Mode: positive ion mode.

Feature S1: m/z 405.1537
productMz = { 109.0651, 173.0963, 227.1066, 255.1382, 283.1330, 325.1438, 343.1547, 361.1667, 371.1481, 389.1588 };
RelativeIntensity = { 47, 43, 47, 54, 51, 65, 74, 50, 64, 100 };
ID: Reads as calcium adduct ion (CaC15H29N2O8+). (p = 0.68). Retention 304 s.

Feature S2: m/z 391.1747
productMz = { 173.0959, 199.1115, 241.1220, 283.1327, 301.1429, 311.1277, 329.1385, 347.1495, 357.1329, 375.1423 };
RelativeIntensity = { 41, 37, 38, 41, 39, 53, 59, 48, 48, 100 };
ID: Ion formula C21H27O7+; adduct and structure open. (p = 0.95). Retention 289 s.
Peak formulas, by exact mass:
m/z 173.0959 C12H13O+
m/z 199.1115 C14H15O+ loss of C7H12O6
m/z 241.1220 C16H17O2+ loss of C5H10O5
m/z 283.1327 C18H19O3+ loss of C3H8O4
m/z 301.1429 C18H21O4+ loss of C3H6O3
m/z 311.1277 C19H19O4+ loss of C2H8O3
m/z 329.1385 C19H21O5+ loss of C2H6O2
m/z 347.1495 C19H23O6+ loss of C2H4O
m/z 357.1329 C20H21O6+ loss of CH6O

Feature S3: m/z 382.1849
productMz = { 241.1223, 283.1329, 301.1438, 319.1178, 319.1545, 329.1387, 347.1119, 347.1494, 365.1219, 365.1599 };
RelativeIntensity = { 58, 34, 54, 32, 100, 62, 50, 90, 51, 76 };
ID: Formula candidates: C19H28NO7+, score 0.86. If right, neutral C19H24O7, [M+NH4]+. Under C19H28NO7+: peaks explained: 365.1599 C19H25O7+, 347.1494 C19H23O6+, 329.1387 C19H21O5+, 319.1545 C18H23O5+, 319.1178 C17H19O6+, 301.1438 C18H21O4+, 283.1329 C18H19O3+, 241.1223 C16H17O2+. Losses from the precursor: NH3 to 365.1599, H2O + NH3 to 347.1494. Retention 283 s.

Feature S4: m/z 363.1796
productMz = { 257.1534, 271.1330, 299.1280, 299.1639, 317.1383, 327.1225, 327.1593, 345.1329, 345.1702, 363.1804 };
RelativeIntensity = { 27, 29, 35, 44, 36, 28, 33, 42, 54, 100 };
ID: Likely formula C20H26O6 ([M+H]+, ion C20H27O6+). (p = 0.89). Retention 333 s.
Peak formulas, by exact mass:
m/z 257.1534 C17H21O2+ loss of C3H6O4
m/z 271.1330 C17H19O3+ loss of C3H8O3
m/z 299.1280 C18H19O4+ loss of C2H8O2
m/z 299.1639 C19H23O3+ loss of CH2O2 + H2O
m/z 317.1383 C18H21O5+ loss of C2H6O
m/z 327.1593 C20H23O4+ loss of 2 H2O
m/z 345.1702 C20H25O5+ loss of H2O
m/z 363.1804 precursor

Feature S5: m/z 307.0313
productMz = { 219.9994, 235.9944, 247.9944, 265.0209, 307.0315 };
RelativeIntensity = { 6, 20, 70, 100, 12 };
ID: Ion formula probably C12H11N4O2S2+. (p = 0.54). Retention 334 s.
Peak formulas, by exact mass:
m/z 219.9994 C9H6N3S2+ loss of C3H5NO2
m/z 235.9944 C9H6N3OS2+ loss of C3H5NO
m/z 247.9944 C10H6N3OS2+ loss of C2H5NO
m/z 265.0209 C10H9N4OS2+ loss of C2H2O
m/z 307.0315 precursor

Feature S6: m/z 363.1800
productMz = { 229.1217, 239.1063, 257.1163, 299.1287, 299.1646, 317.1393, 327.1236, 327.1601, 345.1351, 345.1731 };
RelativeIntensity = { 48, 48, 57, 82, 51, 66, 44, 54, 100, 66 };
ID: Losses from the precursor: 2 H2O to 327.1601, C2H6O to 317.1393, CH2O2 + H2O to 299.1646. Retention 282 s.

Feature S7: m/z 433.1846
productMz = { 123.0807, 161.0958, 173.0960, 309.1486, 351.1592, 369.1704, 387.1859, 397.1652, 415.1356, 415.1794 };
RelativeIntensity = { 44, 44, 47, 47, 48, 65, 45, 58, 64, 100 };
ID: Ion formula probably C23H29O8+. (p = 0.84). Retention 332 s.
Peak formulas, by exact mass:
m/z 123.0807 C8H11O+
m/z 173.0960 C12H13O+
m/z 309.1486 C20H21O3+ loss of C3H8O5
m/z 351.1592 C22H23O4+ loss of CH6O4
m/z 369.1704 C22H25O5+ loss of CH2O2 + H2O
m/z 397.1652 C23H25O6+ loss of 2 H2O

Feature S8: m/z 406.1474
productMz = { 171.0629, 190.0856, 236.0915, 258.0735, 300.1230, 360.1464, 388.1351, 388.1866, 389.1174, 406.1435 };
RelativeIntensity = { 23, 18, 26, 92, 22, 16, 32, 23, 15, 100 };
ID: Unknown. Retention 278 s.

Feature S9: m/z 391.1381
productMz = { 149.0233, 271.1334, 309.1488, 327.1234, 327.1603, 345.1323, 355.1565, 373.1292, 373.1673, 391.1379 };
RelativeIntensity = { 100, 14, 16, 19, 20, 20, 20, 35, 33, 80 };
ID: Ion formula probably C20H23O8+. This ion alone may not settle the call. (p = 0.72). Retention 287 s.
Peak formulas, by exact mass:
m/z 149.0233 C8H5O3+
m/z 271.1334 C17H19O3+ loss of C3H4O5
m/z 327.1234 C19H19O5+ loss of CH2O2 + H2O
m/z 373.1292 C20H21O7+ loss of H2O
m/z 391.1379 precursor

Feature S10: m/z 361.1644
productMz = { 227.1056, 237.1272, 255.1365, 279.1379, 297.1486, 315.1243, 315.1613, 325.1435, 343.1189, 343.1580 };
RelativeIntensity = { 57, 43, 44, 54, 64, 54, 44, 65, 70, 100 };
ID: Losses from the precursor: 2 H2O to 325.1435, C2H6O to 315.1243, CH2O2 + H2O to 297.1486. Retention 273 s.

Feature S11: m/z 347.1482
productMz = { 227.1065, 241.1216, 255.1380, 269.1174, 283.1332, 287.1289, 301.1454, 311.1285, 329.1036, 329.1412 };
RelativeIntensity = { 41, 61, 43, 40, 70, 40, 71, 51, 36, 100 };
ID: Losses from the precursor: 2 H2O to 311.1285, C2H4O2 to 287.1289, CH2O2 + H2O to 283.1332. Retention 278 s.

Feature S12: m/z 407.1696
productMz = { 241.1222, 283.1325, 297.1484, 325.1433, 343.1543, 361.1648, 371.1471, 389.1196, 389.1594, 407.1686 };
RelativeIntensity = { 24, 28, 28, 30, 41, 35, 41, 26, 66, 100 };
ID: Likely formula C21H26O8 ([M+H]+, ion C21H27O8+). (p = 0.78). Retention 316 s.
Peak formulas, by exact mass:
m/z 241.1222 C16H17O2+ loss of C5H10O6
m/z 283.1325 C18H19O3+ loss of C3H8O5
m/z 297.1484 C19H21O3+ loss of C2H6O5
m/z 325.1433 C20H21O4+ loss of CH6O4
m/z 343.1543 C20H23O5+ loss of CH2O2 + H2O
m/z 361.1648 C20H25O6+ loss of CH2O2
m/z 389.1594 C21H25O7+ loss of H2O
m/z 407.1686 precursor

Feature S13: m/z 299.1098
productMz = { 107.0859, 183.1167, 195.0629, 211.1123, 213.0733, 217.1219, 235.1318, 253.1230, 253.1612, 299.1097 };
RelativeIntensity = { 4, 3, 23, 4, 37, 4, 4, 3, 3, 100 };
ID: Likely formula C12H20O7 ([M+Na]+, ion C12H20NaO7+). This ion alone may not settle the call. (p = 0.87). Retention 313 s.
Peak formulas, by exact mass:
m/z 107.0859 C8H11+ loss of C4H9NaO7
m/z 195.0629 C8H12NaO4+ loss of C4H8O3
m/z 213.0733 C8H14NaO5+ loss of C4H6O2
m/z 299.1097 precursor

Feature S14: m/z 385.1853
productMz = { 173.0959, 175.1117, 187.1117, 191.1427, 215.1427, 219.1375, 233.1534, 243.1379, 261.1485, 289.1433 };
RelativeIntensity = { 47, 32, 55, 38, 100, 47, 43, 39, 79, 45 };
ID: Formula candidates: C20H25N4O4+, score 0.09. Retention 300 s.

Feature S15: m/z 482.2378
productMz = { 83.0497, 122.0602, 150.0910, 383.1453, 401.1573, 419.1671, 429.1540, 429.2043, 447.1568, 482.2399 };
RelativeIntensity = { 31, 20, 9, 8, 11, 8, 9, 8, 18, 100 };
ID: Ion formula probably C24H36NO9+. The call may need more than this one scan. (p = 0.53). Retention 332 s.
Peak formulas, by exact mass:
m/z 83.0497 C5H7O+
m/z 150.0910 C9H12NO+
m/z 482.2399 precursor

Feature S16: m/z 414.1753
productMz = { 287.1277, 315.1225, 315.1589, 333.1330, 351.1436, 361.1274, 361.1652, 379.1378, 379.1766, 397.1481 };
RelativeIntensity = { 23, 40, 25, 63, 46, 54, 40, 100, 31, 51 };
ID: Likely formula C19H24O9 ([M+NH4]+, ion C19H28NO9+). (p = 0.95). Retention 286 s.
Peak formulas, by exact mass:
m/z 287.1277 C17H19O4+ loss of C2H9NO5
m/z 315.1225 C18H19O5+ loss of CH9NO4
m/z 333.1330 C18H21O6+ loss of CH7NO3
m/z 351.1436 C18H23O7+ loss of CH5NO2

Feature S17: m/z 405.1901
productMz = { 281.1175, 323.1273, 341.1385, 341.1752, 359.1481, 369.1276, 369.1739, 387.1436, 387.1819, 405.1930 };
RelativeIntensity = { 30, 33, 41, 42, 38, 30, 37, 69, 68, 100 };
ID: Likely formula C22H28O7 ([M+H]+, ion C22H29O7+). (p = 0.84). Retention 327 s.
Peak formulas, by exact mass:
m/z 323.1273 C20H19O4+ loss of C2H10O3
m/z 341.1385 C20H21O5+ loss of C2H8O2
m/z 341.1752 C21H25O4+ loss of CH2O2 + H2O
m/z 387.1819 C22H27O6+ loss of H2O
m/z 405.1930 precursor

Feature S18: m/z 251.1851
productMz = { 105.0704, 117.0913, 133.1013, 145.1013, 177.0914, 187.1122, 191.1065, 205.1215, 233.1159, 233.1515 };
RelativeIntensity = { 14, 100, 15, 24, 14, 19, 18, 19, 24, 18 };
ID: Formula candidates: C12H27O5+, score 0.20. Low-mass fragments fit 117.0913 C6H13O2+, 105.0704 C8H9+. Retention 292 s.

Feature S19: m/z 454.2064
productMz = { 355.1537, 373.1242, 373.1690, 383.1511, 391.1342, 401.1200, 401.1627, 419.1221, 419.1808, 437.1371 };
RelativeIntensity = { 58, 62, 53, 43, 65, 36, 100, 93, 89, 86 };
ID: Not annotated. Retention 275 s.

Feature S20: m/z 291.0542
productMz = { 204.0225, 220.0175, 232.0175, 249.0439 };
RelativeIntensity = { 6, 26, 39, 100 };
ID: Ion formula probably C12H11N4O3S+. (p = 0.53). Retention 286 s.
Peak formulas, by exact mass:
m/z 204.0225 C9H6N3OS+ loss of C3H5NO2
m/z 220.0175 C9H6N3O2S+ loss of C3H5NO
m/z 232.0175 C10H6N3O2S+ loss of C2H5NO
m/z 249.0439 C10H9N4O2S+ loss of C2H2O

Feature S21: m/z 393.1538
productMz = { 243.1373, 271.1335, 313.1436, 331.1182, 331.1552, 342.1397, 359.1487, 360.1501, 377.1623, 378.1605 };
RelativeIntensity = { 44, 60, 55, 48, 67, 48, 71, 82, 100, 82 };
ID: Ion formula probably C20H25O8+. (p = 0.86). Retention 283 s.
Peak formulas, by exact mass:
m/z 271.1335 C17H19O3+ loss of C3H6O5
m/z 313.1436 C19H21O4+ loss of CH4O4
m/z 331.1182 C18H19O6+ loss of C2H6O2
m/z 331.1552 C19H23O5+ loss of CH2O3

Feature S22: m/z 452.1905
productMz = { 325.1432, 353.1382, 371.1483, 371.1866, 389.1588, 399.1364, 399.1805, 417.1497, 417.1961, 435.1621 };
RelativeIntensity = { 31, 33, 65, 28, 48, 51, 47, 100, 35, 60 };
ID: Likely formula C22H26O9 ([M+NH4]+, ion C22H30NO9+). (p = 0.92). Retention 320 s.
Peak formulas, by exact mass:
m/z 325.1432 C20H21O4+ loss of C2H9NO5
m/z 353.1382 C21H21O5+ loss of CH9NO4
m/z 371.1483 C21H23O6+ loss of CH7NO3

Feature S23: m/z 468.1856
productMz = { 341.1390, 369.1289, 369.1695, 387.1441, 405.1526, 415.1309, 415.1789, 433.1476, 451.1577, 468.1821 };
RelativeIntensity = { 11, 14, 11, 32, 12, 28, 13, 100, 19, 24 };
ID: Ion formula C22H30NO10+; adduct and structure open. A better scan would help confirm this. Retention 272 s.

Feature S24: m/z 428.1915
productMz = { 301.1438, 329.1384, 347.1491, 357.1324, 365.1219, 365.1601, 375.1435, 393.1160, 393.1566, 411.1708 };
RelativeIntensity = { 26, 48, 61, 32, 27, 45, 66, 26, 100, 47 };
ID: Likely formula C20H26O9 ([M+NH4]+, ion C20H30NO9+). (p = 0.94). Retention 295 s.
Peak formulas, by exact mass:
m/z 301.1438 C18H21O4+ loss of C2H9NO5
m/z 329.1384 C19H21O5+ loss of CH9NO4
m/z 347.1491 C19H23O6+ loss of CH7NO3
m/z 365.1601 C19H25O7+ loss of CH5NO2
m/z 375.1435 C20H23O7+ loss of 2 H2O + NH3

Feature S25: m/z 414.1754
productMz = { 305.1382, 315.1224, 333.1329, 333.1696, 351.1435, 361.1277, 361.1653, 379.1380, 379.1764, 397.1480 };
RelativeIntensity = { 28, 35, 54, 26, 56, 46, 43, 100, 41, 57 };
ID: Likely formula C19H24O9 ([M+NH4]+, ion C19H28NO9+). (p = 0.94). Retention 306 s.
Peak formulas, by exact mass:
m/z 305.1382 C17H21O5+ loss of C2H7NO4
m/z 315.1224 C18H19O5+ loss of CH9NO4
m/z 333.1329 C18H21O6+ loss of CH7NO3
m/z 351.1435 C18H23O7+ loss of CH5NO2
m/z 361.1277 C19H21O7+ loss of 2 H2O + NH3

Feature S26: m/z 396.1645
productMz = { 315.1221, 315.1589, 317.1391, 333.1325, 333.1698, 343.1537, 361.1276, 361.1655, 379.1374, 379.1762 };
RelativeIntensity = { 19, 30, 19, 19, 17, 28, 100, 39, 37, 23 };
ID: Likely formula C19H22O8 ([M+NH4]+, ion C19H26NO8+). Retention 333 s.

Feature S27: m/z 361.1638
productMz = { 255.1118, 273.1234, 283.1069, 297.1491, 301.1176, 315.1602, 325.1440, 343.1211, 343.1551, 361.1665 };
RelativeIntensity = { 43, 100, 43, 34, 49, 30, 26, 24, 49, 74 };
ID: Ion formula probably C20H25O6+. A better scan would help confirm this. (p = 0.76). Retention 329 s.
Peak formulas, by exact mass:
m/z 297.1491 C19H21O3+ loss of CH2O2 + H2O
m/z 315.1602 C19H23O4+ loss of CH2O2
m/z 325.1440 C20H21O4+ loss of 2 H2O
m/z 343.1551 C20H23O5+ loss of H2O
m/z 361.1665 precursor

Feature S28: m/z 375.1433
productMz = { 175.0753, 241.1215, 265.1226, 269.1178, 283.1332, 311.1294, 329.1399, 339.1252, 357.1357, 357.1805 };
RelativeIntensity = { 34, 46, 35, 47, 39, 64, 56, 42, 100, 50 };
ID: Losses from the precursor: CH2O2 to 329.1399, CH2O2 + H2O to 311.1294. Retention 272 s.

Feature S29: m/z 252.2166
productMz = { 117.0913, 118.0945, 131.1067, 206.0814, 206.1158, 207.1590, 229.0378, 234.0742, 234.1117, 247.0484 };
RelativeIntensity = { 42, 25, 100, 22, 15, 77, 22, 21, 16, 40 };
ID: Ion formula probably C12H30NO4+. (p = 0.65). Retention 291 s.
Peak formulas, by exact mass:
m/z 117.0913 C6H13O2+ loss of C6H17NO2
m/z 131.1067 C7H15O2+ loss of C5H15NO2
m/z 207.1590 C10H23O4+ loss of C2H7N

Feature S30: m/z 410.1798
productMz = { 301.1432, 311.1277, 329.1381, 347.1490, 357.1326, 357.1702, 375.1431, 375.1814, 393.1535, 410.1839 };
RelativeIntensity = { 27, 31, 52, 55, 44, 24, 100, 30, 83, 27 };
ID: Likely formula C20H24O8 ([M+NH4]+, ion C20H28NO8+). (p = 0.96). Retention 320 s.
Peak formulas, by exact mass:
m/z 301.1432 C18H21O4+ loss of C2H7NO4
m/z 311.1277 C19H19O4+ loss of CH9NO4
m/z 329.1381 C19H21O5+ loss of CH7NO3
m/z 347.1490 C19H23O6+ loss of CH5NO2
m/z 410.1839 precursor

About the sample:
Source given for the study: environmental samples
Mass spectrometer: Q Exactive
Preparation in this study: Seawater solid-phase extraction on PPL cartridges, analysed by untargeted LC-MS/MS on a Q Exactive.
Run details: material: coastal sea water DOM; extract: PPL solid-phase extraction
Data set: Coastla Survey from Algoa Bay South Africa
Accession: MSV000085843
